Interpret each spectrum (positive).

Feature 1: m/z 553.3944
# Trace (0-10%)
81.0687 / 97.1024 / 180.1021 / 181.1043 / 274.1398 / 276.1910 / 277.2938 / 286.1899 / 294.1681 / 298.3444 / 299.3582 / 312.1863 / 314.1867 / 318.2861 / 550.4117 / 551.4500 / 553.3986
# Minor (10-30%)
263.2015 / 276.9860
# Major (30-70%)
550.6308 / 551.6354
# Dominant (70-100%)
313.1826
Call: Best ion formula, uncertain: C30H58NaO5S+. This scan alone may not settle the call. Eluted at 7.8 min.

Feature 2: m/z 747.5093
# Trace (0-10%)
161.1021 / 177.0944 / 206.0890 / 215.0719 [C13H11O3+] / 223.0980 [C12H15O4+] / 234.0911 / 253.0991 / 260.1792 / 270.1053 / 288.2028 / 291.1536 / 305.1789 / 308.1512 / 317.1599 / 460.2618 / 463.2392 / 515.3416 [C31H47O6+] / 523.1943 / 573.3942 / 575.3504 / 576.3622 / 580.2778 / 635.3760 [C35H55O10+] / 684.5001 / 685.5264 / 688.4831 / 743.5308 / 744.5424 / 745.5464
# Minor (10-30%)
205.0899 / 233.0771 / 252.0923 / 687.4835 [C41H67O8+]
# Major (30-70%)
269.1018 [C13H17O6+]
# Dominant (70-100%)
251.0919 [C13H15O5+] / 747.5020 [precursor]
Call: Best ion formula, uncertain: C43H71O10+. This scan alone may not settle the call. Eluted at 7.8 min.

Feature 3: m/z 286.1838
# Trace (0-10%)
120.0419 / 147.0699 / 150.0921 [C9H12NO+] / 156.0854 / 159.0657 / 187.0565 / 189.0721 / 198.0957 / 199.9880 / 201.0831 / 202.0846 [C12H12NO2+] / 216.1014 [C13H14NO2+] / 224.1011 / 226.1189 / 241.2490 / 254.2502 / 284.1700 / 284.3420
# Minor (10-30%)
174.0542 [C10H8NO2+] / 188.0726 [C11H10NO2+]
# Major (30-70%)
175.0631 / 186.0564 [C11H8NO2+]
# Dominant (70-100%)
286.1825 [precursor]
Call: Best ion formula, uncertain: C18H24NO2+. This scan alone may not settle the call. Eluted at 7.8 min.
Candidates for C18H23NO2 [M+H]+, with the chance of each: 20% 1-hydroxy-2-(non-1-en-1-yl)quinolin-4-one, CCCCCCCC=Cc1cc(=O)c2ccccc2n1O | 7% CCCCCCCC=Cc1[nH]c2ccccc2c(=O)c1O (in silico) | 73% none of these

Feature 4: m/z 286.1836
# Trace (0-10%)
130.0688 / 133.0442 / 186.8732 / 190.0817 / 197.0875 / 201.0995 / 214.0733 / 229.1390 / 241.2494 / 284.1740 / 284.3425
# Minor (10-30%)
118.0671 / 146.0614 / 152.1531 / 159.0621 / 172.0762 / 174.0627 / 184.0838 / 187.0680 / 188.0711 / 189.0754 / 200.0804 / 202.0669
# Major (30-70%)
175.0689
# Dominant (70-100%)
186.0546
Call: Best ion formula, uncertain: C18H24NO2+. This scan alone may not settle the call. Eluted at 7.9 min.

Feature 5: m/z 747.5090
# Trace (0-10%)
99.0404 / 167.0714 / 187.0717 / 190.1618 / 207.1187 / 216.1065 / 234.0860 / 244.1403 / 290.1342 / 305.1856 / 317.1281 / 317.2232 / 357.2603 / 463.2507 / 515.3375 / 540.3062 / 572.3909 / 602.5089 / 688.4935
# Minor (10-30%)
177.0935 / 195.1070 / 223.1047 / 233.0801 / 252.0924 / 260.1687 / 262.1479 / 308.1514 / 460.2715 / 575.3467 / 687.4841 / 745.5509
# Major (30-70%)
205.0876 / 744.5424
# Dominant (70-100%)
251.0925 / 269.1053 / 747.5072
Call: Best ion formula, uncertain: C43H71O10+. This scan alone may not settle the call. Eluted at 7.9 min.

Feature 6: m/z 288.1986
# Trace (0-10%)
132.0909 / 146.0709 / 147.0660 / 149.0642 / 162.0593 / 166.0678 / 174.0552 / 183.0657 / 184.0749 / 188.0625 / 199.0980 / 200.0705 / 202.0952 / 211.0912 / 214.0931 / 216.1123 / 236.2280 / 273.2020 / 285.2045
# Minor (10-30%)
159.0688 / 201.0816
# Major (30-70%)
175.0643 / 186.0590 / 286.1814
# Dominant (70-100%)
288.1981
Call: Best ion formula, uncertain: C18H26NO2+. This scan alone may not settle the call. Eluted at 7.9 min.

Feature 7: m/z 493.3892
# Minor (10-30%)
109.1028 [C8H13+] / 358.2935 / 382.2669 / 490.3574 / 491.3318
# Major (30-70%)
269.1367 / 493.3865 [precursor]
# Dominant (70-100%)
381.2617 [C20H38NaO5+]
Call: Likely formula C28H54O5 ([M+Na]+, ion C28H54NaO5+). Eluted at 8.0 min.
Candidates for C28H54O5 [M+Na]+, with the chance of each: 21% 2-ethylhexyl 6-[6-(2-ethylhexoxy)-6-oxohexoxy]hexanoate, CCCCC(CC)COC(=O)CCCCCOCCCCCC(=O)OCC(CC)CCCC | 3% CCCCC(CC)COC(=O)CC(OCC(CC)CCCC)C(=O)OCC(CC)CCCC (in silico) | 76% none of these

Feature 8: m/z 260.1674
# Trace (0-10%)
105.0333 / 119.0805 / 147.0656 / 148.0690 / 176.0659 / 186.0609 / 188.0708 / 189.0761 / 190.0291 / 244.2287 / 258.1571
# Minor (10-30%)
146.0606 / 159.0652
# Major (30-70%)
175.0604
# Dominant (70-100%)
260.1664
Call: Likely calcium adduct ion: CaC15H26N+. Eluted at 8.0 min.

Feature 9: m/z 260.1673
# Trace (0-10%)
116.0532 / 162.0580 / 172.0702 / 176.0732 / 199.0874 / 203.0915 / 204.1010 [C12H14NO2+] / 258.1538
# Minor (10-30%)
146.0644 / 147.0675 / 159.0616 / 188.0698 [C11H10NO2+]
# Major (30-70%)
175.0640
# Dominant (70-100%)
260.1662 [precursor]
Call: Tentatively 2-heptyl-3-hydroxy-4(1H)-Quinolone, CCCCCCCc1nc2ccccc2c(O)c1O (C16H21NO2, [M+H]+). Eluted at 8.0 min.
Candidates for C16H21NO2 [M+H]+, with the chance of each: 52% 2-heptyl-3-hydroxy-4(1H)-Quinolone, CCCCCCCc1nc2ccccc2c(O)c1O | 48% none of these

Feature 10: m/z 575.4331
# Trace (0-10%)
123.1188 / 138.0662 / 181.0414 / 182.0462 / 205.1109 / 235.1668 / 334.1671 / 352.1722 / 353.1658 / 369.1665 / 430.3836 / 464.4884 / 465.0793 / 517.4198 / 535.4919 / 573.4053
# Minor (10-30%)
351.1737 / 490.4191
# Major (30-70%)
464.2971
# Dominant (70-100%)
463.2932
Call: Best ion formula, uncertain: C33H60NaO6+. This scan alone may not settle the call. Eluted at 8.1 min.

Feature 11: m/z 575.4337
# Trace (0-10%)
130.1574 / 182.0547 / 207.1717 / 233.1109 / 286.1713 / 331.2865 / 351.1763 [C17H28NaO6+] / 377.2596 / 465.3233 / 485.5795 / 498.5447 / 555.8493 / 572.0821 / 572.2919 / 573.4414
# Minor (10-30%)
464.3004
# Major (30-70%)
463.2993 [C25H44NaO6+]
# Dominant (70-100%)
575.4260 [precursor]
Call: Likely formula C33H60O6 ([M+Na]+, ion C33H60NaO6+). Eluted at 8.2 min.
Candidates for C33H60O6 [M+Na]+, with the chance of each: 30% tris(2-ethylhexyl) cyclohexane-1,2,4-tricarboxylate, CCCCC(CC)COC(=O)C1CCC(C(=O)OCC(CC)CCCC)C(C(=O)OCC(CC)CCCC)C1 | 10% tris(2-ethylhexyl) cyclohexane-1,3,5-tricarboxylate, CCCCC(CC)COC(=O)C1CC(C(=O)OCC(CC)CCCC)CC(C(=O)OCC(CC)CCCC)C1 | 4% tris(2-ethylhexyl) cyclohexane-1,2,3-tricarboxylate, CCCCC(CC)COC(=O)C1CCCC(C(=O)OCC(CC)CCCC)C1C(=O)OCC(CC)CCCC | 3% tris(6-methylheptyl) cyclohexane-1,2,4-tricarboxylate, CC(C)CCCCCOC(=O)C1CCC(C(=O)OCCCCCC(C)C)C(C(=O)OCCCCCC(C)C)C1 | 53% none of these

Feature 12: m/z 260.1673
# Trace (0-10%)
131.0660 / 148.0605 / 158.0581 / 159.0774 / 183.0639 / 188.0682 / 189.0804 / 194.0825 / 202.0841 [C12H12NO2+] / 204.1006 [C12H14NO2+] / 233.1109 / 242.1600
# Minor (10-30%)
146.0586 [C9H8NO+] / 147.0695 / 176.0668 / 186.0513
# Major (30-70%)
175.0626
# Dominant (70-100%)
260.1642 [precursor]
Call: Tentatively 2-heptyl-3-hydroxy-4(1H)-Quinolone, CCCCCCCc1nc2ccccc2c(O)c1O (C16H21NO2, [M+H]+). Eluted at 8.2 min.
Candidates for C16H21NO2 [M+H]+, with the chance of each: 64% 2-heptyl-3-hydroxy-4(1H)-Quinolone, CCCCCCCc1nc2ccccc2c(O)c1O | 36% none of these

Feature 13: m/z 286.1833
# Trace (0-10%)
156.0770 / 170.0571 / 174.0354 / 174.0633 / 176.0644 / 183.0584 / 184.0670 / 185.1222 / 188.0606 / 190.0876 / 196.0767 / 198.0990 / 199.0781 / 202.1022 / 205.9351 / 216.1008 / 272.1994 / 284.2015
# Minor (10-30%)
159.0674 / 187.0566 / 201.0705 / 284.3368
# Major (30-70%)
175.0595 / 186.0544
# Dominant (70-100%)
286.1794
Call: Best ion formula, uncertain: C18H24NO2+. This scan alone may not settle the call. Eluted at 8.2 min.

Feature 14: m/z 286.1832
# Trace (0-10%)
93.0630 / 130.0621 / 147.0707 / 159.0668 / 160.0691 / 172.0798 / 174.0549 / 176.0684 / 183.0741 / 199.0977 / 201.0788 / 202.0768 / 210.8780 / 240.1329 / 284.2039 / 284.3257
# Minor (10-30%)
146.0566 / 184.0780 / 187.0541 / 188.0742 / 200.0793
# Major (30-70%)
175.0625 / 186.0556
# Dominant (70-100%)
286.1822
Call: Best ion formula, uncertain: C18H24NO2+. Eluted at 8.2 min.

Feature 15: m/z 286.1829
# Trace (0-10%)
130.0695 / 147.0709 / 159.0710 / 162.0487 / 171.0744 / 174.0552 [C10H8NO2+] / 189.0823 / 198.0952 / 199.0913 / 202.0952 / 212.0833 / 216.8908 / 243.2448 / 272.2126
# Minor (10-30%)
146.0534 / 176.0708 [C10H10NO2+] / 184.0762 [C12H10NO+] / 187.0630 / 188.0746 / 200.0615
# Major (30-70%)
175.0658
# Dominant (70-100%)
186.0545 [C11H8NO2+] / 286.1833 [precursor]
Call: Likely formula C18H23NO2 ([M+H]+, ion C18H24NO2+). Class: Quinolines and derivatives. This scan alone may not settle the call. Eluted at 8.3 min.
Candidates for C18H23NO2 [M+H]+, with the chance of each: 21% 1-hydroxy-2-(non-1-en-1-yl)quinolin-4-one, CCCCCCCC=Cc1cc(=O)c2ccccc2n1O | 7% CCCCCCCC=Cc1[nH]c2ccccc2c(=O)c1O (in silico) | 72% none of these

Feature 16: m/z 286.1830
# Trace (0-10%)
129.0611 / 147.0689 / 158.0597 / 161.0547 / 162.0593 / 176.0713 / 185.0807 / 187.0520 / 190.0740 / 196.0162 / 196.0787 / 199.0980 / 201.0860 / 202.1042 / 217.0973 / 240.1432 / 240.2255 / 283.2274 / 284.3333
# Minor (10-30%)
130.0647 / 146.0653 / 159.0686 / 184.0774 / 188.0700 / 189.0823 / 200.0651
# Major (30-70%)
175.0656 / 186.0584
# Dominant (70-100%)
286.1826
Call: Likely formula C18H23NO2 ([M+H]+, ion C18H24NO2+). Eluted at 8.4 min.

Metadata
Species: Pseudomonas aeruginosa
Acquired on: microTOF LC
Preparation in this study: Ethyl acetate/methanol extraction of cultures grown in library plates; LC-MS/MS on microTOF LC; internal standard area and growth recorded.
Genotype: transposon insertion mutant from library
Strain: PA14
Extract: ethyl acetate/methanol
Title: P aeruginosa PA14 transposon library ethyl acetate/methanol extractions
